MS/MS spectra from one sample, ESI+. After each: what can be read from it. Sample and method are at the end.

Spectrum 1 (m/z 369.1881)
369.1878 999 precursor
351.1772 92 C17H28NaO6+
311.1820 135
311.1461 204 C14H24NaO6+
237.1096 126 C11H18NaO4+
211.0936 69
183.0625 113 C7H12NaO4+
181.0833 156 C8H14NaO3+
123.0807 71
123.0417 169 C5H8NaO2+
Annotation: Best ion formula, uncertain: C17H30NaO7+. Another ion of the same compound would help confirm this. Elutes at 886 s.

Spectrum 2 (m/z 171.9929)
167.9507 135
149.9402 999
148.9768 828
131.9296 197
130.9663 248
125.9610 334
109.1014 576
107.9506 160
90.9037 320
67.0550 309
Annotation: Likely iron adduct ion: FeC4H8N2O2+. Elutes at 886 s.

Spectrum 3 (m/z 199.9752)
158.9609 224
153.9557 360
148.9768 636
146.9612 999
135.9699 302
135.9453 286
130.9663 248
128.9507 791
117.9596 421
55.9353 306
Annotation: Reads as inorganic or metal-containing ion. Elutes at 887 s.

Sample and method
Source given for the study: environmental samples
Preparation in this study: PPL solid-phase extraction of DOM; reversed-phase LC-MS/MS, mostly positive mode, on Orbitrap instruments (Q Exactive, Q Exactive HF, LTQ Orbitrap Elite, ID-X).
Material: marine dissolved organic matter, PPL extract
Extract: PPL solid-phase extraction
Method: laboratory 12
Project: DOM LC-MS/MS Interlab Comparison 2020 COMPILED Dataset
